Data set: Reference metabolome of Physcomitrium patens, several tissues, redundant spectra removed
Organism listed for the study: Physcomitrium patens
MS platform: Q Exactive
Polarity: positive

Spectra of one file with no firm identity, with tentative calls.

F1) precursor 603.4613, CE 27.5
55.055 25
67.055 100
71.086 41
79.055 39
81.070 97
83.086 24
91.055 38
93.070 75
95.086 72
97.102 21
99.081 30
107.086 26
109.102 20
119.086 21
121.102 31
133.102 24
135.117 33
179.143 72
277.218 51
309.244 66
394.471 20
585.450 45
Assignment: Ion formula probably C37H63O6+.
Peaks:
- m/z 55.055 C4H7+
- m/z 67.055 C5H7+
- m/z 71.086 C5H11+
- m/z 79.055 C6H7+
- m/z 81.070 C6H9+
- m/z 83.086 C6H11+
- m/z 91.055 C7H7+
- m/z 93.070 C7H9+
- m/z 95.086 C7H11+
- m/z 97.102 C7H13+
- m/z 99.081 C6H11O+
- m/z 107.086 C8H11+
- m/z 109.102 C8H13+
- m/z 119.086 C9H11+
- m/z 121.102 C9H13+
- m/z 133.102 C10H13+
- m/z 135.117 C10H15+
- m/z 179.143 C12H19O+
- m/z 309.244 C19H33O3+

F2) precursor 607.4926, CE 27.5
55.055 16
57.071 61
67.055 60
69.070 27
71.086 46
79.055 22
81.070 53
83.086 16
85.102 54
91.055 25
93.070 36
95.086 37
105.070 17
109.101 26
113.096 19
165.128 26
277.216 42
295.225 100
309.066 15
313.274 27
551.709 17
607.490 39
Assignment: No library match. Formula: undetermined. Fragments with one fitting formula: 165.128 C11H17O+, 113.096 C7H13O+, 109.101 C8H13+, 105.070 C8H9+, 95.086 C7H11+, 93.070 C7H9+, 91.055 C7H7+, 85.102 C6H13+, 81.070 C6H9+, 79.055 C6H7+, 71.086 C5H11+, 69.070 C5H9+. Commonly read as 91.055 (benzyl or tropylium), though other structures fit.

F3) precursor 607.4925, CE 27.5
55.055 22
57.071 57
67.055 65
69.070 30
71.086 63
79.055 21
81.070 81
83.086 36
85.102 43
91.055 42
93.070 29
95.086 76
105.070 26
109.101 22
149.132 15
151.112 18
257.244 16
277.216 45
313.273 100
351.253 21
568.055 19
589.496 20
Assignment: The ion is C37H67O6+. Class: Glycerolipids.
Peaks:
- m/z 55.055 C4H7+
- m/z 57.071 C4H9+
- m/z 67.055 C5H7+
- m/z 69.070 C5H9+
- m/z 71.086 C5H11+
- m/z 79.055 C6H7+
- m/z 81.070 C6H9+
- m/z 83.086 C6H11+
- m/z 85.102 C6H13+
- m/z 91.055 C7H7+
- m/z 93.070 C7H9+
- m/z 95.086 C7H11+
- m/z 105.070 C8H9+
- m/z 109.101 C8H13+
- m/z 149.132 C11H17+
- m/z 151.112 C10H15O+
- m/z 277.216 C18H29O2+
- m/z 351.253 C21H35O4+

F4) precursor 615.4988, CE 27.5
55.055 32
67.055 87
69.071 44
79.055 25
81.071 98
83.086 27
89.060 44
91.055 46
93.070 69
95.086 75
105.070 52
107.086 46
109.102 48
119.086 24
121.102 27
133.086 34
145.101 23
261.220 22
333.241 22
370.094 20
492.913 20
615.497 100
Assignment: C39H67O5+; most likely C39H66O5 as [M+H]+. No structure assigned. Class: Glycerolipids.
Peaks:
- m/z 55.055 C4H7+
- m/z 67.055 C5H7+
- m/z 69.071 C5H9+
- m/z 79.055 C6H7+
- m/z 81.071 C6H9+
- m/z 83.086 C6H11+
- m/z 91.055 C7H7+
- m/z 93.070 C7H9+
- m/z 95.086 C7H11+
- m/z 105.070 C8H9+
- m/z 107.086 C8H11+
- m/z 109.102 C8H13+
- m/z 119.086 C9H11+
- m/z 121.102 C9H13+
- m/z 145.101 C11H13+
- m/z 615.497 precursor

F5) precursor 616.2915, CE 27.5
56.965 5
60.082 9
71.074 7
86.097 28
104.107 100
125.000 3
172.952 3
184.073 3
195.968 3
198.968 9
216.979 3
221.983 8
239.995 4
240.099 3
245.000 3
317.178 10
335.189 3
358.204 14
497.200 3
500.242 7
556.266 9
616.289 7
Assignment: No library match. Formula: undetermined. Fragments with one fitting formula: 104.107 C5H14NO+, 86.097 C5H12N+. Commonly read as 104.107 (choline), though other structures fit.

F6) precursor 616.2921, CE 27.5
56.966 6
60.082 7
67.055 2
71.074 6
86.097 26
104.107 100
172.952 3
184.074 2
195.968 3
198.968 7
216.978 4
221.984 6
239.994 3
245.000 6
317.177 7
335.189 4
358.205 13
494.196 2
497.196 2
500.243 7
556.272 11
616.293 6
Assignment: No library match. Formula: undetermined. Neutral losses: C2H4O2 to 556.272. Fragments with one fitting formula: 104.107 C5H14NO+, 86.097 C5H12N+. Commonly read as 104.107 (choline), though other structures fit.

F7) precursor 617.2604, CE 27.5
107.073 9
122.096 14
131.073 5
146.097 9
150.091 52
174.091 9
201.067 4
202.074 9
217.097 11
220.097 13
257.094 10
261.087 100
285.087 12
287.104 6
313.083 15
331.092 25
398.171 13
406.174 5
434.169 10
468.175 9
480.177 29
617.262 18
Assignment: C33H37N4O8+; most likely C33H36N4O8 as [M+H]+. No structure assigned. Class: Tetrapyrroles and derivatives.
Peaks:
- m/z 122.096 C8H12N+
- m/z 146.097 C10H12N+
- m/z 150.091 C9H12NO+
- m/z 174.091 C11H12NO+
- m/z 220.097 C12H14NO3+
- m/z 261.087 C13H13N2O4+
- m/z 285.087 C15H13N2O4+
- m/z 287.104 C15H15N2O4+
- m/z 313.083 C16H13N2O5+
- m/z 398.171 C18H26N2O8+•
- m/z 434.169 C21H26N2O8+•
- m/z 480.177 C25H26N3O7+
- m/z 617.262 precursor

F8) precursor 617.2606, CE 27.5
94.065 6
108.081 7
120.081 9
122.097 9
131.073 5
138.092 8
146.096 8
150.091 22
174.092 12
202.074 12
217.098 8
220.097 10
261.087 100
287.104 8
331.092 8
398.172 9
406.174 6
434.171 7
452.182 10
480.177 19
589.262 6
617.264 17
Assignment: C33H37N4O8+; most likely C33H36N4O8 as [M+H]+. No structure assigned.
Peaks:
- m/z 94.065 C6H8N+
- m/z 108.081 C7H10N+
- m/z 120.081 C8H10N+
- m/z 122.097 C8H12N+
- m/z 138.092 C8H12NO+
- m/z 146.096 C10H12N+
- m/z 150.091 C9H12NO+
- m/z 174.092 C11H12NO+
- m/z 202.074 C11H10N2O2+•
- m/z 217.098 C12H13N2O2+
- m/z 220.097 C12H14NO3+
- m/z 261.087 C13H13N2O4+
- m/z 287.104 C15H15N2O4+
- m/z 398.172 C21H24N3O5+
- m/z 434.171 C24H24N3O5+
- m/z 452.182 C24H26N3O6+
- m/z 480.177 C25H26N3O7+
- m/z 617.264 precursor

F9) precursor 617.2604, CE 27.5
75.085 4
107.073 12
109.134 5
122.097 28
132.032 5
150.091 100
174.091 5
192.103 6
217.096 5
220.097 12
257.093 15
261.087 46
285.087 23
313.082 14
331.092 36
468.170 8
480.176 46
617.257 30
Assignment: C33H37N4O8+; most likely C33H36N4O8 as [M+H]+. No structure assigned.
Peaks:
- m/z 107.073 C7H9N+•
- m/z 122.097 C8H12N+
- m/z 150.091 C9H12NO+
- m/z 174.091 C11H12NO+
- m/z 192.103 C11H14NO2+
- m/z 220.097 C12H14NO3+
- m/z 257.093 C14H13N2O3+
- m/z 261.087 C13H13N2O4+
- m/z 285.087 C15H13N2O4+
- m/z 313.082 C16H13N2O5+
- m/z 331.092 C16H15N2O6+
- m/z 468.170 C31H22N3O2+
- m/z 480.176 C25H26N3O7+
- m/z 617.257 precursor

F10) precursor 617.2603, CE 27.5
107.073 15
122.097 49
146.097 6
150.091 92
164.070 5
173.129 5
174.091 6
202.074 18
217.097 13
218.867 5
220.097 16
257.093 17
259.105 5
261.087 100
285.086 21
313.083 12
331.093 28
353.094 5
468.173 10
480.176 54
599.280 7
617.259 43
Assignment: C33H37N4O8+; most likely C33H36N4O8 as [M+H]+. No structure assigned.
Peaks:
- m/z 107.073 C7H9N+•
- m/z 122.097 C8H12N+
- m/z 146.097 C10H12N+
- m/z 150.091 C9H12NO+
- m/z 164.070 C9H10NO2+
- m/z 173.129 C8H17N2O2+
- m/z 174.091 C11H12NO+
- m/z 202.074 C11H10N2O2+•
- m/z 217.097 C12H13N2O2+
- m/z 220.097 C12H14NO3+
- m/z 257.093 C14H13N2O3+
- m/z 261.087 C13H13N2O4+
- m/z 313.083 C16H13N2O5+
- m/z 331.093 C16H15N2O6+
- m/z 468.173 C31H22N3O2+
- m/z 480.176 C25H26N3O7+
- m/z 617.259 precursor

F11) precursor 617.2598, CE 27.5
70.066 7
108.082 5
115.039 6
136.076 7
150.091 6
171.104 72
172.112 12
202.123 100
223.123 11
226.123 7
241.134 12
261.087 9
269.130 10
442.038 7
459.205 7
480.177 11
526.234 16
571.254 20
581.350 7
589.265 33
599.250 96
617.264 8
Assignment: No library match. Formula: undetermined. Neutral losses: H2O to 599.250, CO to 589.265, CH2O2 to 571.254. Fragments with one fitting formula: 172.112 C12H14N+, 136.076 C8H10NO+, 115.039 C5H7O3+.

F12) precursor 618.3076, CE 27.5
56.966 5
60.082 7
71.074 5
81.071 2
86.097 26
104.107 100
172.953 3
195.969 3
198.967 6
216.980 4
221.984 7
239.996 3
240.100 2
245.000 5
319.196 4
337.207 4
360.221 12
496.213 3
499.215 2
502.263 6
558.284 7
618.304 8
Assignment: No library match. Formula: undetermined. Fragments with one fitting formula: 104.107 C5H14NO+, 86.097 C5H12N+. Commonly read as 104.107 (choline), though other structures fit.

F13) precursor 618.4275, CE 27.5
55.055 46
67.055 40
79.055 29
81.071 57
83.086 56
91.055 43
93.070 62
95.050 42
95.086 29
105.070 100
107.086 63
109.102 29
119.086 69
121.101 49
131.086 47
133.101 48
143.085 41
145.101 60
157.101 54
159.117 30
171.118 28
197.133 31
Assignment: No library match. Ranked ion formulas (unconfirmed): C36H61NO5P+ (90% of fragment height). Fragments with one fitting formula: 171.118 C13H15+, 159.117 C12H15+, 157.101 C12H13+, 145.101 C11H13+, 143.085 C11H11+, 133.101 C10H13+, 131.086 C10H11+, 121.101 C9H13+, 119.086 C9H11+, 109.102 C8H13+, 107.086 C8H11+, 105.070 C8H9+, 95.086 C7H11+, 95.050 C6H7O+, 93.070 C7H9+, 91.055 C7H7+, 83.086 C6H11+, 79.055 C6H7+, 67.055 C5H7+. Commonly read as 91.055 (benzyl or tropylium), though other structures fit.

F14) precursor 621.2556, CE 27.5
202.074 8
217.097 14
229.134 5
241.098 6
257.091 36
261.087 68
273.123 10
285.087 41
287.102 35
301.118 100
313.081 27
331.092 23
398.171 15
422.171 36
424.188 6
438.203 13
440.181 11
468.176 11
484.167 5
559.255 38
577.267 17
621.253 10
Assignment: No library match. Formula: undetermined. Neutral losses: CO2 to 577.267.

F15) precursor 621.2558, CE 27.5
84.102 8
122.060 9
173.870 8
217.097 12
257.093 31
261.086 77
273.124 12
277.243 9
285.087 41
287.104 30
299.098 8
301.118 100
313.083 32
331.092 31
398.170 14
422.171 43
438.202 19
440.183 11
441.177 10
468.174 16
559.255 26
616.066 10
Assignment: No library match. Formula: undetermined.

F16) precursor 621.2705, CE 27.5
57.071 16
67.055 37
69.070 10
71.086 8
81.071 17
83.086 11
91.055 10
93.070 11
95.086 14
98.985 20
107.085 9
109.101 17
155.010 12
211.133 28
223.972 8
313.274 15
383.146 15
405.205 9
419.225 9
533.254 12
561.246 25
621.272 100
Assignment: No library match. Formula: undetermined. Fragments with one fitting formula: 109.101 C8H13+, 95.086 C7H11+, 93.070 C7H9+, 91.055 C7H7+, 83.086 C6H11+, 69.070 C5H9+. Commonly read as 91.055 (benzyl or tropylium), though other structures fit.

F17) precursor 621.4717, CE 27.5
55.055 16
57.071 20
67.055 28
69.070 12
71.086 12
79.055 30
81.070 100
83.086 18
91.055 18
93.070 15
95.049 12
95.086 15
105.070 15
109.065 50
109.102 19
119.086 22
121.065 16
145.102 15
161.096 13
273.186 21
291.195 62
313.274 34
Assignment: Tentatively CCCCCCCCCCCCCCCC(=O)OCC(CO)OC(=O)CC=CCC1C(O)CC(O)C1C=CC(O)CCCCC or a related isomer (C37H66O8, [M+H-H2O]+).
Candidates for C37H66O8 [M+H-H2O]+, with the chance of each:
- CCCCCCCCCCCCCCCC(=O)OCC(CO)OC(=O)CC=CCC1C(O)CC(O)C1C=CC(O)CCCCC (10%)
- CCCCCCCCCCCCCCCC(=O)OC(CO)COC(=O)CC=CCC1C(O)CC(O)C1C=CC(O)CCCCC (7%)
- CCCCCCCCCCCCCCCC(=O)OCC(O)COC(=O)CC=CCC1C(O)CC(O)C1C=CC(O)CCCCC (6%)
- other (77%)
Peaks:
- m/z 55.055 C4H7+
- m/z 57.071 C4H9+
- m/z 67.055 C5H7+
- m/z 69.070 C5H9+
- m/z 71.086 C5H11+
- m/z 79.055 C6H7+
- m/z 81.070 C6H9+
- m/z 83.086 C6H11+
- m/z 91.055 C7H7+
- m/z 93.070 C7H9+
- m/z 95.049 C6H7O+
- m/z 95.086 C7H11+
- m/z 105.070 C8H9+
- m/z 109.065 C7H9O+
- m/z 109.102 C8H13+
- m/z 119.086 C9H11+
- m/z 121.065 C8H9O+
- m/z 145.102 C11H13+
- m/z 161.096 C11H13O+
- m/z 273.186 C18H25O2+
- m/z 313.274 C19H37O3+

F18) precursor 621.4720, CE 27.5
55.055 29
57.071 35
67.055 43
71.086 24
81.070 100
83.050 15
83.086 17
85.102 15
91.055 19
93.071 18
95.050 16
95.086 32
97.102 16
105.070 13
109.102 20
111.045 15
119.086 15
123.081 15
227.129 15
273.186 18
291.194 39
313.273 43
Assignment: Tentatively CCCCCCCCCCCCCCCC(=O)OCC(CO)OC(=O)CC=CCC1C(O)CC(O)C1C=CC(O)CCCCC or a related isomer (C37H66O8, [M+H-H2O]+).
Candidates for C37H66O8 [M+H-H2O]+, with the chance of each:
- CCCCCCCCCCCCCCCC(=O)OCC(CO)OC(=O)CC=CCC1C(O)CC(O)C1C=CC(O)CCCCC (10%)
- CCCCCCCCCCCCCCCC(=O)OC(CO)COC(=O)CC=CCC1C(O)CC(O)C1C=CC(O)CCCCC (7%)
- CCCCCCCCCCCCCCCC(=O)OCC(O)COC(=O)CC=CCC1C(O)CC(O)C1C=CC(O)CCCCC (6%)
- other (77%)
Peaks:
- m/z 55.055 C4H7+
- m/z 57.071 C4H9+
- m/z 67.055 C5H7+
- m/z 71.086 C5H11+
- m/z 81.070 C6H9+
- m/z 83.050 C5H7O+
- m/z 83.086 C6H11+
- m/z 85.102 C6H13+
- m/z 91.055 C7H7+
- m/z 93.071 C7H9+
- m/z 95.050 C6H7O+
- m/z 95.086 C7H11+
- m/z 97.102 C7H13+
- m/z 105.070 C8H9+
- m/z 109.102 C8H13+
- m/z 111.045 C6H7O2+
- m/z 119.086 C9H11+
- m/z 123.081 C8H11O+
- m/z 227.129 C12H19O4+
- m/z 273.186 C18H25O2+

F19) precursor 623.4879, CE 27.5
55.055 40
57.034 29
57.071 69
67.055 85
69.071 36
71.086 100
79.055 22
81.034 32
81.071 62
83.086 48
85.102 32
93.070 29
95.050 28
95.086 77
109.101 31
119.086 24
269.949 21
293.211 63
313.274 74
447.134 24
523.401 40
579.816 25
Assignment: Ion formula probably C37H67O7+.
Peaks:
- m/z 55.055 C4H7+
- m/z 57.034 C3H5O+
- m/z 57.071 C4H9+
- m/z 67.055 C5H7+
- m/z 69.071 C5H9+
- m/z 71.086 C5H11+
- m/z 79.055 C6H7+
- m/z 81.034 C5H5O+
- m/z 81.071 C6H9+
- m/z 83.086 C6H11+
- m/z 85.102 C6H13+
- m/z 93.070 C7H9+
- m/z 95.050 C6H7O+
- m/z 95.086 C7H11+
- m/z 109.101 C8H13+
- m/z 119.086 C9H11+
- m/z 313.274 C19H37O3+
- m/z 523.401 C31H55O6+

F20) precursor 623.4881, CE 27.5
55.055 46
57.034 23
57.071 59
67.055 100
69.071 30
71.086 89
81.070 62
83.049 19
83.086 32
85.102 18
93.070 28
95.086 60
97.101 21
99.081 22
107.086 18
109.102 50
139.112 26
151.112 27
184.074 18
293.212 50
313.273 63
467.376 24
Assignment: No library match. Formula: undetermined. Fragments with one fitting formula: 151.112 C10H15O+, 139.112 C9H15O+, 109.102 C8H13+, 107.086 C8H11+, 99.081 C6H11O+, 97.101 C7H13+, 95.086 C7H11+, 93.070 C7H9+, 83.049 C5H7O+, 81.070 C6H9+, 71.086 C5H11+.

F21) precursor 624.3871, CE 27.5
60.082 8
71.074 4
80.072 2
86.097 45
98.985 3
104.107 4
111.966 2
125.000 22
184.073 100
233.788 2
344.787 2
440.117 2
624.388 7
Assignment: Tentatively the lipid PC 22:1;O2 (C30H58NO10P, [M+H]+).
Peaks:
- m/z 60.082 C3H10N+
- m/z 86.097 C5H12N+
- m/z 104.107 C5H14NO+
- m/z 125.000 C2H6O4P+
- m/z 184.073 C5H15NO4P+
- m/z 624.388 precursor

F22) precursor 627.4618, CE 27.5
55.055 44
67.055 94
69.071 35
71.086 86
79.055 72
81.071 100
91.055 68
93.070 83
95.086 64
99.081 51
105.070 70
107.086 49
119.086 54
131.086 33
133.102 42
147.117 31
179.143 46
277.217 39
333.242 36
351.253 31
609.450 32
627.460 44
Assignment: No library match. Formula: undetermined. Fragments with one fitting formula: 147.117 C11H15+, 133.102 C10H13+, 131.086 C10H11+, 119.086 C9H11+, 107.086 C8H11+, 105.070 C8H9+, 99.081 C6H11O+, 95.086 C7H11+, 93.070 C7H9+, 91.055 C7H7+, 81.071 C6H9+, 79.055 C6H7+, 69.071 C5H9+. Commonly read as 91.055 (benzyl or tropylium), though other structures fit.
